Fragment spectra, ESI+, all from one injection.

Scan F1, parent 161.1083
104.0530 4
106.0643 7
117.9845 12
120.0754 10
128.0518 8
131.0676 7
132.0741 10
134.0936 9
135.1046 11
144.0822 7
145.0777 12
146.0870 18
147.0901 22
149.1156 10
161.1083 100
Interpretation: Composition C10H13N2+; not identified further. A better scan would help confirm this. RT = 14.3 min

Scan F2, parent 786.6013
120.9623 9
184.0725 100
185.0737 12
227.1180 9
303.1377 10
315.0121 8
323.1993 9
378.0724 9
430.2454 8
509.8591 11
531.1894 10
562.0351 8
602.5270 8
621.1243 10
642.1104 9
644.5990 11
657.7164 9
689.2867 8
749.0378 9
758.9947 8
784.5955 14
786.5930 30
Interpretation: Best ion formula, uncertain: C44H85NO8P+. RT = 11.3 min.
Peaks: m/z 184.0725 C5H15NO4P+ | m/z 644.5990 C42H78NO3+ | m/z 786.5930 precursor

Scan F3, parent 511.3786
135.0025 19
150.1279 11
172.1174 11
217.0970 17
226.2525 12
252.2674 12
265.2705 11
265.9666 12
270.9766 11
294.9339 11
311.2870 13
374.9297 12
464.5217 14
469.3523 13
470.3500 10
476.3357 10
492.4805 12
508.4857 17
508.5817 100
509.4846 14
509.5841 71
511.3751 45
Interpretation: Precursor loses H2O + NH3 to 476.3357. By mass alone: 150.1279 C10H16N+. RT = 14.4 min

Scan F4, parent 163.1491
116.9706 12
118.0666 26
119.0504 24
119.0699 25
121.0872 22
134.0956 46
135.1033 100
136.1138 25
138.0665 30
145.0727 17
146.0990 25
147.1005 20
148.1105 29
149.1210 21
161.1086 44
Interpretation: Best ion formula, uncertain: C12H19+. Possibly formed in the source. Much of the strong signal is not assigned to this ion. RT = 11.9 min

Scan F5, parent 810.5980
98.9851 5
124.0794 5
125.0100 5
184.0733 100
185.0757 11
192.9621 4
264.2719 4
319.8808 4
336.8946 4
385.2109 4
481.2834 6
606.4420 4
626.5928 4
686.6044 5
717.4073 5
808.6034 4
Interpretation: Probably PC 38:4, C46H84NO8P, as [M+H]+. RT = 11.6 min.
Peaks: m/z 98.9851 H4O4P+

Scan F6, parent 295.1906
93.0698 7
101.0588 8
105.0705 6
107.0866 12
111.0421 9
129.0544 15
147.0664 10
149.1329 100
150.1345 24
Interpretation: C17H27O4+; most likely C17H26O4 as [M+H]+. No structure assigned. RT = 8.9 min.
Peaks: m/z 93.0698 C7H9+ | m/z 101.0588 C5H9O2+ | m/z 105.0705 C8H9+ | m/z 107.0866 C8H11+ | m/z 111.0421 C6H7O2+ | m/z 129.0544 C6H9O3+ | m/z 147.0664 C6H11O4+ | m/z 149.1329 C11H17+

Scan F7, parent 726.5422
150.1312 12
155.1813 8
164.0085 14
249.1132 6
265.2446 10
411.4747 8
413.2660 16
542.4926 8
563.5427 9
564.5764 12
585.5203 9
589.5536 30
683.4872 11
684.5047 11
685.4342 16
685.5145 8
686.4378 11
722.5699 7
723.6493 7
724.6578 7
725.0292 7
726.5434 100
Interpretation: Best ion formula, uncertain: C39H78NNaO7P+. Another ion of the same compound would help confirm this. RT = 13.4 min.
Peaks: m/z 249.1132 C14H17O4+ | m/z 413.2660 C19H42O7P+ | m/z 585.5203 C37H70NaO3+ | m/z 589.5536 C37H74NaO3+ | m/z 726.5434 precursor

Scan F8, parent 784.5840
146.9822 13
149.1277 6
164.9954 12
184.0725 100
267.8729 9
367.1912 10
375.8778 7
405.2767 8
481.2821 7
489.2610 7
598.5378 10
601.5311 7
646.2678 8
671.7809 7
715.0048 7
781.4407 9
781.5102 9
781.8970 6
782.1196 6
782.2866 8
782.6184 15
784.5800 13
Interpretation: Probably PC 36:3, C44H82NO8P, as [M+H]+. RT = 11.7 min.
Peaks: m/z 146.9822 C4H4O4P+ | m/z 164.9954 C4H6O5P+ | m/z 184.0725 C5H15NO4P+ | m/z 489.2610 C24H42O8P+ | m/z 784.5800 precursor

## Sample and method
Sample origin: Streptococcus mutans
Mass spectrometer: maXis
Preparation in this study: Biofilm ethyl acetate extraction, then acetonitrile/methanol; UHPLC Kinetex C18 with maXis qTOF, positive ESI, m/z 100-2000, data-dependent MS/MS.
Material: biofilm extract
Data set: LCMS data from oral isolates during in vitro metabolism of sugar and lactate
Tags: oral bacteria
Repository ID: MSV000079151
